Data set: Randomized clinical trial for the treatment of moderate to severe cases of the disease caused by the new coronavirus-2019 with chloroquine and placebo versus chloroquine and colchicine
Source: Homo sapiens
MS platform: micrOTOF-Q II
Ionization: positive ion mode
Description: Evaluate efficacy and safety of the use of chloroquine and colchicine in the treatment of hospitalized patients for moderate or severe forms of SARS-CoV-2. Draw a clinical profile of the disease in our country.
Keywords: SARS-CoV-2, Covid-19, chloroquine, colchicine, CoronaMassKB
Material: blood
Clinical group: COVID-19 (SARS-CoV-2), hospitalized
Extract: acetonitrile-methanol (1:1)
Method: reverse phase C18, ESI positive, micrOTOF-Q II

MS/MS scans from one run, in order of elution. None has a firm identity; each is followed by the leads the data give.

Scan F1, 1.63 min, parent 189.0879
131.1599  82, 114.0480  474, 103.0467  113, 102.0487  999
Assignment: Tentative composition C7H13N2O4+. This scan alone may not settle the call. Much of the strong signal is not assigned to this ion.

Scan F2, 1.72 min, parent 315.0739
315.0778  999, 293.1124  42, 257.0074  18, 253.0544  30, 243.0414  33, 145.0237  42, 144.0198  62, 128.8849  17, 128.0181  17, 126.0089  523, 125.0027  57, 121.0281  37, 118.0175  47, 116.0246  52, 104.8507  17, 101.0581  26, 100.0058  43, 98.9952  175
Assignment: Tentative formulas, best first: C12H16N2O6P+ 0.15; C11H15N4O5S+ 0.10. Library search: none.

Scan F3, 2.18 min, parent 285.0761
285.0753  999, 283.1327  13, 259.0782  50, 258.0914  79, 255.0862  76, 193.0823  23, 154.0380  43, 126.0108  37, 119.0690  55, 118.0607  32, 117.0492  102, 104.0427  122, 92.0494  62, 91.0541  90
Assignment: Small ions: 119.0690 C5H11O3+, 92.0494 C6H6N+, 91.0541 C7H7+. Possible markers: 91.0541 (benzyl or tropylium). No formula scored well. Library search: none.

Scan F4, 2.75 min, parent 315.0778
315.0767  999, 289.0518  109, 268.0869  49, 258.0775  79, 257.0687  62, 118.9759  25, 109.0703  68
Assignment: Ion formula C10H16N2NaO8+; adduct and structure open. This ion alone may not settle the call.

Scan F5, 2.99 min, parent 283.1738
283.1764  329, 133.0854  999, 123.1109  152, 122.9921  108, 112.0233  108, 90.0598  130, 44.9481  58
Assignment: Tentative composition C12H27O7+. Estimated probability 0.58.
Ranked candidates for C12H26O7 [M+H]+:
- Hexaethylene glycol, OCCOCCOCCOCCOCCOCCO: 0.15
- something else: 0.85
Fragment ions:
- 283.1764 C12H27O7+ (precursor)
- 133.0854 C6H13O3+ (C6H14O4 lost)
- 122.9921 C2H3O6+ (C10H24O lost)

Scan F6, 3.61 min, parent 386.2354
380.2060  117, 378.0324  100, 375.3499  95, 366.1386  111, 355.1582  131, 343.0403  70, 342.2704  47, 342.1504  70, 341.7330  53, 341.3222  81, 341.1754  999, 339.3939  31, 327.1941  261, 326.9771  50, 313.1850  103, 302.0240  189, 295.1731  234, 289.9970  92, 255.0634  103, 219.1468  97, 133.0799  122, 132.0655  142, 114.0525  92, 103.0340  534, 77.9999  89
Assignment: Mass differences fit C2H7N to 341.1754, C3H9NO2 to 295.1731. No formula scored well. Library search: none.

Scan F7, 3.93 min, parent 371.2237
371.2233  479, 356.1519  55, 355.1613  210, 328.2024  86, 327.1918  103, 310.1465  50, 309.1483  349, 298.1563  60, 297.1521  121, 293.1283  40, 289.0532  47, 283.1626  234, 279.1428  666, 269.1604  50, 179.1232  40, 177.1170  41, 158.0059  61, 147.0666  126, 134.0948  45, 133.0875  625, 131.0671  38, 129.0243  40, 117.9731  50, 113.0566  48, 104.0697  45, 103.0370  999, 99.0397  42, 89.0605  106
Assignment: Tentative composition C16H35O9+. This ion alone may not settle the call. Much of the strong signal is not assigned to this ion.

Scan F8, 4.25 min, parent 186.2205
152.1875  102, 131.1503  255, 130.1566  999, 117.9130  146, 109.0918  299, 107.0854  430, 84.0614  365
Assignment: Tentative composition C12H28N+. Much of the strong signal is not assigned to this ion.

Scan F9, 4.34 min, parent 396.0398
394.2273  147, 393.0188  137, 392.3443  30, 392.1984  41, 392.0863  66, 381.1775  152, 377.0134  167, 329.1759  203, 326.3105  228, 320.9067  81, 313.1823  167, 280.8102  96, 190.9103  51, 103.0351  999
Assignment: Tentative formulas, best first: C20H9F3N3OS+ 0.19. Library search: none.

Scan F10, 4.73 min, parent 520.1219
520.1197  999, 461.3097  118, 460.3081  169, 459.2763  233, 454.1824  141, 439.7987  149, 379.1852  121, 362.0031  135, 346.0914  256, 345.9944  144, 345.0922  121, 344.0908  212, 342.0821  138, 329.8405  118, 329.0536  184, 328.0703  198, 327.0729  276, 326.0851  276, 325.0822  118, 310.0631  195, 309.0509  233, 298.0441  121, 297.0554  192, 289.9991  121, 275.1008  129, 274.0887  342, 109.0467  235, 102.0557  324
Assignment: Mass differences fit C6H8O6 to 344.0908. Small ions: 102.0557 C4H8NO2+. Tentative formulas, best first: C27H22NO10+ 0.26. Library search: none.

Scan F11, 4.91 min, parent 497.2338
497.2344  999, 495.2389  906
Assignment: Tentative composition C20H42KO11+. This ion alone may not settle the call.

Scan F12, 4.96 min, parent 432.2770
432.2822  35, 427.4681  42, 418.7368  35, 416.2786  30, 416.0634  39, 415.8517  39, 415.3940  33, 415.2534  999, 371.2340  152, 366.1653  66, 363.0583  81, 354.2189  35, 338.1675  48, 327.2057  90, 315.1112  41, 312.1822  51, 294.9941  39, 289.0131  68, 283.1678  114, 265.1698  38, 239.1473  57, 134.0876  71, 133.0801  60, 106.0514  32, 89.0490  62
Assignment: Mass differences fit NH3 to 415.2534. No formula scored well. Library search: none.

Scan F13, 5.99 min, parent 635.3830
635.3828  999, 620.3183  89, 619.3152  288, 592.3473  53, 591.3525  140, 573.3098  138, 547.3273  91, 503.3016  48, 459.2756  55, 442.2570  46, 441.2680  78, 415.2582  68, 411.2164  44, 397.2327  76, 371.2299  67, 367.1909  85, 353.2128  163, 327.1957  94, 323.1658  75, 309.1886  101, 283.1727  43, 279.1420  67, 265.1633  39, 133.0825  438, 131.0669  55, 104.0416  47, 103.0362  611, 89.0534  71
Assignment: Ion formula C28H59O15+; adduct and structure open. This ion alone may not settle the call.

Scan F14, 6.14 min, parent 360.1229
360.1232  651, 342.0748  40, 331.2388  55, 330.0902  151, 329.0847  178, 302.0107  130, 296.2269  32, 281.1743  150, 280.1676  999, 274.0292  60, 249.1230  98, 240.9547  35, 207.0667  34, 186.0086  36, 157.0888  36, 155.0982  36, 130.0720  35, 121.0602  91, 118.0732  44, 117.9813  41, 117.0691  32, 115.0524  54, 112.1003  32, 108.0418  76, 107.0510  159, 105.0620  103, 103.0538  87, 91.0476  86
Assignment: Mass differences fit SO3 to 280.1676. Tentative formulas, best first: C19H22NO4S+ 0.11. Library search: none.

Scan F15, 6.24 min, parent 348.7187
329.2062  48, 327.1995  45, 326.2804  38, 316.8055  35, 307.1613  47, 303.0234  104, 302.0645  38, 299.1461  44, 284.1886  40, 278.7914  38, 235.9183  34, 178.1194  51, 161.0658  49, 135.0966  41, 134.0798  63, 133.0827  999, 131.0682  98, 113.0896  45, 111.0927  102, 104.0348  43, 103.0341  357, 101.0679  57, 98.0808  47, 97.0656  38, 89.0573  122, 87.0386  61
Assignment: Small ions: 134.0798 C5H12NO3+, 111.0927 C6H11N2+. No formula scored well. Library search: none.

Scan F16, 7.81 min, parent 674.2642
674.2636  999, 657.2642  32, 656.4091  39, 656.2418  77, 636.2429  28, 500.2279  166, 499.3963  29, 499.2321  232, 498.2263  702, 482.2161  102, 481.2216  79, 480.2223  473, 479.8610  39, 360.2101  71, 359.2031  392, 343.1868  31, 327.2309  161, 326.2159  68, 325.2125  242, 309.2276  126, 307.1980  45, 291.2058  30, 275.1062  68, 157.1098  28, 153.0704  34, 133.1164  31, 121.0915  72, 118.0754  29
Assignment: Tentative formulas, best first: C30H44NO16+ 0.34. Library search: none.

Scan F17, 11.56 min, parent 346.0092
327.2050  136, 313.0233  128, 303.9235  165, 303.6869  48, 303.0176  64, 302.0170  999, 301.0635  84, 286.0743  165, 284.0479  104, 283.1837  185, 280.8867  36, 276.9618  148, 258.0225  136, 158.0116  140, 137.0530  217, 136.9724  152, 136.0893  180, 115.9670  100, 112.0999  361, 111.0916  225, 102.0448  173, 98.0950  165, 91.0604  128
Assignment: Small ions: 111.0916 C6H11N2+, 98.0950 C6H12N+. No formula scored well. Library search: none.

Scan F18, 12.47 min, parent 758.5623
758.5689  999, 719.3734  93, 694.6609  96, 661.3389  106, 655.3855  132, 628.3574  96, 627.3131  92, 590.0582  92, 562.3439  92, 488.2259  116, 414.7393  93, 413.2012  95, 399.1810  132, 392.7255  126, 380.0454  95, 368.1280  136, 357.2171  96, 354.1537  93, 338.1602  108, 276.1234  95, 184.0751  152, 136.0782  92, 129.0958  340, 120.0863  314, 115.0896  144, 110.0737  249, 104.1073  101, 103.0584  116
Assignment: Small ions: 104.1073 C5H14NO+. Possible markers: 104.1073 (choline). No formula scored well. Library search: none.

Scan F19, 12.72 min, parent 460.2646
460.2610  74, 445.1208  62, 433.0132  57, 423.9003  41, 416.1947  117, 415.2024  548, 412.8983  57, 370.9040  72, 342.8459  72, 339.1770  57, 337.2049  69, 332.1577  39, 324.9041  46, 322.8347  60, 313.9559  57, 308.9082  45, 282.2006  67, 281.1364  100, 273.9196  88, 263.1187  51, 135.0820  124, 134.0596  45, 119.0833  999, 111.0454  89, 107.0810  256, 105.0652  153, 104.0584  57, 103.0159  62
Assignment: Tentative composition C26H38NO6+. Much of the strong signal is not assigned to this ion.
